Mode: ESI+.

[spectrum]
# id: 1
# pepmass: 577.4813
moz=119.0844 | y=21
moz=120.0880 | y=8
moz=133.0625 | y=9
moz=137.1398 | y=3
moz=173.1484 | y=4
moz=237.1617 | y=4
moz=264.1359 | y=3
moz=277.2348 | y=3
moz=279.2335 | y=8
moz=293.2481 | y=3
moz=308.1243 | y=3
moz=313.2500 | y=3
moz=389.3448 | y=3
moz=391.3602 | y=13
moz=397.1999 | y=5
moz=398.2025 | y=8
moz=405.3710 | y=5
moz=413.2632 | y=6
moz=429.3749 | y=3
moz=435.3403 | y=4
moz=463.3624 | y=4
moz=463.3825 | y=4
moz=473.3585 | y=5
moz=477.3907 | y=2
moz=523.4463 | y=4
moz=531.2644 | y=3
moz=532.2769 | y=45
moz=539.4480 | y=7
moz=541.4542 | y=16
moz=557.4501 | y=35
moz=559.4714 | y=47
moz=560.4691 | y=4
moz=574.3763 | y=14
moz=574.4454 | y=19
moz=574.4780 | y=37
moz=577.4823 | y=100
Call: Best ion formula, uncertain: C36H65O5+. This scan alone may not settle the call. tR 209 s.

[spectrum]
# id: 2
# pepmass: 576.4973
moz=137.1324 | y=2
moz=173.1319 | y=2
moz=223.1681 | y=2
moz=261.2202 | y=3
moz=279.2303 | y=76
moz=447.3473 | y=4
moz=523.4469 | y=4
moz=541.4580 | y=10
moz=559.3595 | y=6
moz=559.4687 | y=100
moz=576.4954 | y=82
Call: Best ion formula, uncertain: C36H66NO4+. This scan alone may not settle the call. tR 239 s.

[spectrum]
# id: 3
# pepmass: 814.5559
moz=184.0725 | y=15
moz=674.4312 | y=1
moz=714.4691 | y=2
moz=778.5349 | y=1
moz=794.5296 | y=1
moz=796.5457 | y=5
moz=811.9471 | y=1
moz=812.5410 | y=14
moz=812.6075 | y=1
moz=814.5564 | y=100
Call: Ion C44H81NO10P+, likely [M+H]+ of C44H80NO10P; structure open. tR 240 s.
Annotated peaks: m/z 184.0725 C5H15NO4P+; m/z 714.4691 C38H69NO9P+; m/z 778.5349 C44H77NO8P+ loss of 2 H2O; m/z 796.5457 C44H79NO9P+ loss of H2O; m/z 814.5564 C44H81NO10P+ precursor

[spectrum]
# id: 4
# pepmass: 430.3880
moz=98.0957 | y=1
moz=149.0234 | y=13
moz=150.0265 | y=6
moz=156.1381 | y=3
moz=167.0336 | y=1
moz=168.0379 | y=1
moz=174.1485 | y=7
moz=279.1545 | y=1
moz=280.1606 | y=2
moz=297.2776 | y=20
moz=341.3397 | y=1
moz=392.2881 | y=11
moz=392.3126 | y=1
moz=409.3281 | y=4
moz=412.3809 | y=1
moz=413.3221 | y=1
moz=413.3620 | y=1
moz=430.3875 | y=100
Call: Ion formula C25H52NO4+; adduct and structure open. This scan alone may not settle the call. tR 245 s.

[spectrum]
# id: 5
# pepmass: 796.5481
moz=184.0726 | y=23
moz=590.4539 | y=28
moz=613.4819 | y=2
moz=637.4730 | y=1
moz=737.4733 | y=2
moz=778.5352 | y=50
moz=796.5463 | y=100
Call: Ion C44H79NO9P+, likely [M+H]+ of C44H78NO9P; structure open. tR 248 s.
Annotated peaks: m/z 184.0726 C5H15NO4P+; m/z 590.4539 C32H65NO6P+; m/z 778.5352 C44H77NO8P+ loss of H2O; m/z 796.5463 C44H79NO9P+ precursor

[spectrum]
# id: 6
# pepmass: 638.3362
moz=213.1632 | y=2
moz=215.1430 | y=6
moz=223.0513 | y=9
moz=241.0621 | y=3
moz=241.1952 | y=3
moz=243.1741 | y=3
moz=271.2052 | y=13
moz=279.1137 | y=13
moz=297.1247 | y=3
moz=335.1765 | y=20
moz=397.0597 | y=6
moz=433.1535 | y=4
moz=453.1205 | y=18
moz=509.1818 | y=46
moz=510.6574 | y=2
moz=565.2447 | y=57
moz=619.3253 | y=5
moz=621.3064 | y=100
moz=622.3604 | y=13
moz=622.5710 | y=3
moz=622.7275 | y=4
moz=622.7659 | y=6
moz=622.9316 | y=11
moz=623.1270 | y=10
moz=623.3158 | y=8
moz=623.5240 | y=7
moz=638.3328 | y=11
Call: Best ion formula, uncertain: C33H54NO7P2+. tR 283 s.

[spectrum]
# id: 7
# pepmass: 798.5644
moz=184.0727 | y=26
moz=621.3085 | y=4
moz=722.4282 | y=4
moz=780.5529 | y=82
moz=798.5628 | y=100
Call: Ion C44H81NO9P+, likely [M+H]+ of C44H80NO9P; structure open. Class: Glycerophospholipids. tR 287 s.
Annotated peaks: m/z 184.0727 C5H15NO4P+; m/z 780.5529 C44H79NO8P+ loss of H2O; m/z 798.5628 C44H81NO9P+ precursor

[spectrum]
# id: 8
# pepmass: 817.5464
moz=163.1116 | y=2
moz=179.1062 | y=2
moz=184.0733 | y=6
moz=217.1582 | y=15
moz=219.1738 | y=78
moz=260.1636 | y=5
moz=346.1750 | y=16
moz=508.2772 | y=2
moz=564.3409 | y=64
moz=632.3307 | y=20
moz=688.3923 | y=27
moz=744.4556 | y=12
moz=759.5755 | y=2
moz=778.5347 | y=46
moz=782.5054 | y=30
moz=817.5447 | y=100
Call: Ion C48H73N4O7+, likely [M+NH4]+ of C48H69N3O7; structure open. Class: Benzene and substituted derivatives. tR 322 s.
Chance of each structure for C48H69N3O7 [M+NH4]+: CC(C)(C)c1cc(Cn2c(=O)n(Cc3cc(C(C)(C)C)c(O)c(C(C)(C)C)c3)c(=O)n(C(O)c3cc(C(C)(C)C)c(O)c(C(C)(C)C)c3)c2=O)cc(C(C)(C)C)c1O (in silico) 0.12; CC(C)(C)c1cc(Cn2c(=O)n(Cc3cc(C(C)(C)C)c(O)c(C(C)(C)C)c3)c(=O)n(Cc3cc(C(C)(C)C)c(O)c(C(C)(C)CO)c3)c2=O)cc(C(C)(C)C)c1O (in silico) 0.04; none of these 0.84
Annotated peaks: m/z 217.1582 C15H21O+; m/z 219.1738 C15H23O+; m/z 260.1636 C16H22NO2+; m/z 346.1750 C18H24N3O4+; m/z 564.3409 C33H46N3O5+; m/z 632.3307 C36H46N3O7+; m/z 688.3923 C40H54N3O7+; m/z 744.4556 C44H62N3O7+ loss of C4H11N; m/z 778.5347 C46H72N3O7+ loss of C2HN; m/z 817.5447 C48H73N4O7+ precursor

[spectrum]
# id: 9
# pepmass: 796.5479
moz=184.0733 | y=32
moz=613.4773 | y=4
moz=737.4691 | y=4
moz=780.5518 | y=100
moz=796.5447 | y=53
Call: Best ion formula, uncertain: C44H79NO9P+. This scan alone may not settle the call. tR 335 s.

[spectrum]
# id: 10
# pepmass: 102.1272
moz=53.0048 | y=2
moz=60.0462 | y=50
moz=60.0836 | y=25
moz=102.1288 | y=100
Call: Best ion formula, uncertain: C6H16N+. tR 443 s.

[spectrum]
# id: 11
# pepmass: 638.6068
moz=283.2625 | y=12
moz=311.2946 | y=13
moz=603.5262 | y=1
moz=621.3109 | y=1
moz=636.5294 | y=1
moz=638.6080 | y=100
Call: Best ion formula, uncertain: C40H80NO4+. tR 459 s.
Annotated peaks: m/z 283.2625 C18H35O2+; m/z 311.2946 C20H39O2+; m/z 638.6080 C40H80NO4+ precursor

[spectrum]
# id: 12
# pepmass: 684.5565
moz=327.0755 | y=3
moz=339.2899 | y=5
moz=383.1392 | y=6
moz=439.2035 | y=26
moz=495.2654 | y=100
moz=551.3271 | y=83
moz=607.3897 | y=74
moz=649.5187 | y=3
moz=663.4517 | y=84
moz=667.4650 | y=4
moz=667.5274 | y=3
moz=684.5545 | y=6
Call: Best ion formula, uncertain: C43H74NO5+. This scan alone may not settle the call. Some main peaks are unassigned, so the spectrum may be mixed. tR 459 s.

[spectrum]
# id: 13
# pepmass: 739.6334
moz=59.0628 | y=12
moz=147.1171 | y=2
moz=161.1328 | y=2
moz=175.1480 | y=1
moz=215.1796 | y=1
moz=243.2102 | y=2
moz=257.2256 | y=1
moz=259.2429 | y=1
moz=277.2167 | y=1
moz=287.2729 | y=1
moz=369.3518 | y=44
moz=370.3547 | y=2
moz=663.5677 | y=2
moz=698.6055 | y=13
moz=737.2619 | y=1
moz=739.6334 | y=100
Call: Best ion formula, uncertain: C47H83N2O4+. This ion alone may not settle the call. tR 514 s.
Annotated peaks: m/z 147.1171 C11H15+; m/z 161.1328 C12H17+; m/z 243.2102 C18H27+; m/z 369.3518 C27H45+; m/z 663.5677 C45H75O3+ loss of C2H8N2O; m/z 698.6055 C45H80NO4+ loss of C2H3N; m/z 739.6334 C47H83N2O4+ precursor

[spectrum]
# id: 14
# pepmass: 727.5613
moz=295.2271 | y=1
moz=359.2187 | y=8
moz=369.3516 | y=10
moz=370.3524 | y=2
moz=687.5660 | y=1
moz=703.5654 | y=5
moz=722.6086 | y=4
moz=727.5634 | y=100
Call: Probably CE 20:4;O2, C47H76O4, as [M+Na]+. This ion alone may not settle the call. tR 519 s.
Annotated peaks: m/z 295.2271 C18H31O3+; m/z 359.2187 C20H32NaO4+; m/z 727.5634 C47H76NaO4+ precursor

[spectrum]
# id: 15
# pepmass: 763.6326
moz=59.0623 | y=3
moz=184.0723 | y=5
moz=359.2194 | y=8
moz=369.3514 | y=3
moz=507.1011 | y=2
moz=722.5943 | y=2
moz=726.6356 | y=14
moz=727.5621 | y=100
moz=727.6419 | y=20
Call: Best ion formula, uncertain: C49H83N2O4+. This ion alone may not settle the call. Some main peaks are unassigned, so the spectrum may be mixed. tR 519 s.

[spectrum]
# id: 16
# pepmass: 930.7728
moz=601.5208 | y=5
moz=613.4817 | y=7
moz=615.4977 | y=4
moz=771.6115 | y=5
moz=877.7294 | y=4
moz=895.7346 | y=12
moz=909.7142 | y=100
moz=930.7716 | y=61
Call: Ion formula C57H104NO8+; adduct and structure open. This scan alone may not settle the call. Some main peaks are unassigned, so the spectrum may be mixed. tR 519 s.

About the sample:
Run details: run type: pooled QC
Data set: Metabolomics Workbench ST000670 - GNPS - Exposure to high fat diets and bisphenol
